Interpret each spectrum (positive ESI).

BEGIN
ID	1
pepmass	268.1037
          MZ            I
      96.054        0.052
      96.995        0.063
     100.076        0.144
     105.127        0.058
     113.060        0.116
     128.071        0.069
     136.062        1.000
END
Mass differences fit C5H8O4 to 136.062. Fragments with one fitting formula: 136.062 C5H6N5+, 128.071 C6H10NO2+, 113.060 C6H9O2+, 100.076 C5H10NO+. Often a marker: 136.062 (protonated adenine); isomers are possible. Ranked ion formulas (unconfirmed): C10H14N5O4+ (73% of fragment height). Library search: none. It comes off at 14.2 min.

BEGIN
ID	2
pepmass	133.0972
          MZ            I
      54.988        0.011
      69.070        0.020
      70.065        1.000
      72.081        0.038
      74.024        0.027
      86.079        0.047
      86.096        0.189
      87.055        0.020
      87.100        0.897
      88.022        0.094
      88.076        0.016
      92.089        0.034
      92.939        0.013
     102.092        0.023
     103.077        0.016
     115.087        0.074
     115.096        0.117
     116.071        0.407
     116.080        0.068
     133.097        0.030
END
[M+H]+ of C5H12N2O2; best candidate, uncertain: Ornithine, NCCCC(N)C(=O)O. Likely class: Carboxylic acids and derivatives. Confidence 0.58. It comes off at 13.3 min.
Peak formulas, by exact mass: m/z 70.065 C4H8N+; m/z 115.087 C5H11N2O+; m/z 116.071 C5H10NO2+; m/z 133.097 precursor
Possible structures for C5H12N2O2 [M+H]+ (probability): Ornithine, NCCCC(N)C(=O)O (58%); other (42%)

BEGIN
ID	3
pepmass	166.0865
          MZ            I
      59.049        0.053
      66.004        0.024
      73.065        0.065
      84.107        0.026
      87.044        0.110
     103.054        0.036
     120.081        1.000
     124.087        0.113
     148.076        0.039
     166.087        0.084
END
Likely Phenylalanine, NC(Cc1ccccc1)C(=O)O or a close isomer (C9H11NO2, [M+H]+). Likely class: Carboxylic acids and derivatives. Confidence 0.71. It comes off at 15.4 min.
Peak formulas, by exact mass: m/z 59.049 C3H7O+; m/z 73.065 C4H9O+; m/z 87.044 C4H7O2+; m/z 120.081 C8H10N+; m/z 166.087 precursor
Possible structures for C9H11NO2 [M+H]+ (probability): Phenylalanine, NC(Cc1ccccc1)C(=O)O (45%); other (55%)

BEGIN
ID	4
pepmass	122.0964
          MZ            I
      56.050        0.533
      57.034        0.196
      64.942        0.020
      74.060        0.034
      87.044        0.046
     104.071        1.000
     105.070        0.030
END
Ion formula C8H12N+; adduct and structure open. It comes off at 13.6 min.

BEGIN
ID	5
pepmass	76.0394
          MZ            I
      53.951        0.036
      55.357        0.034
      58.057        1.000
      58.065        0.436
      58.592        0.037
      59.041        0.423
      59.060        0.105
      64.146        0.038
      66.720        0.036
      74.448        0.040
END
Ion formula C2H6NO2+; adduct and structure open. Much of the strong signal is not assigned to this ion. It comes off at 13.3 min.

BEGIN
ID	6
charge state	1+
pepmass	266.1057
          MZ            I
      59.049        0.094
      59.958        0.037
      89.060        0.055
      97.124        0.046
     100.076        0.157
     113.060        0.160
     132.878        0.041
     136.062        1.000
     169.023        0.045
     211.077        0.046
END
Fragments with one fitting formula: 136.062 C5H6N5+, 113.060 C6H9O2+, 100.076 C5H10NO+, 89.060 C4H9O2+, 59.049 C3H7O+. Often a marker: 136.062 (protonated adenine); isomers are possible. No confident formula. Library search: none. It comes off at 15.3 min.

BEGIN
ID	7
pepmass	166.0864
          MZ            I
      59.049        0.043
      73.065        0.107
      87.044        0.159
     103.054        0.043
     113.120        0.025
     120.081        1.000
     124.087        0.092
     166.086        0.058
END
Likely Phenylalanine, NC(Cc1ccccc1)C(=O)O or a close isomer (C9H11NO2, [M+H]+). Likely class: Carboxylic acids and derivatives. Confidence 0.71. It comes off at 16.2 min.
Peak formulas, by exact mass: m/z 59.049 C3H7O+; m/z 73.065 C4H9O+; m/z 87.044 C4H7O2+; m/z 103.054 C8H7+; m/z 120.081 C8H10N+; m/z 166.086 precursor
Possible structures for C9H11NO2 [M+H]+ (probability): Phenylalanine, NC(Cc1ccccc1)C(=O)O (45%); other (55%)

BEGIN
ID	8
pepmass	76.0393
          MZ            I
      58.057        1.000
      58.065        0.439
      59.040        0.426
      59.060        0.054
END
Ion formula C2H6NO2+; adduct and structure open. Much of the strong signal is not assigned to this ion. It comes off at 16.3 min.

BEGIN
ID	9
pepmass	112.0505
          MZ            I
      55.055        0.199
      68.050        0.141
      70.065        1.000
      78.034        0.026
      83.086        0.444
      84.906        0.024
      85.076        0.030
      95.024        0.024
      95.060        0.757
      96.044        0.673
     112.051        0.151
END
Ion C4H6N3O+, likely [M+H]+ of C4H5N3O; structure open. It comes off at 14.7 min.

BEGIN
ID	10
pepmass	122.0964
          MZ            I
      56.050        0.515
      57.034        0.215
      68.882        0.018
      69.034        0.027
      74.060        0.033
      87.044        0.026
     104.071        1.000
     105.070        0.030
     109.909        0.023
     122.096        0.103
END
Ion formula C8H12N+; adduct and structure open. It comes off at 14.4 min.

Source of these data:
Source: Mus musculus
Mass spectrometer: Q Exactive
Sample metadata: method: Q Exactive; 13C6-glucose labelling; material: bone marrow-derived macrophages
Study: Hexokinase BMDM Metabolomics fully labeled carbon glucose
MassIVE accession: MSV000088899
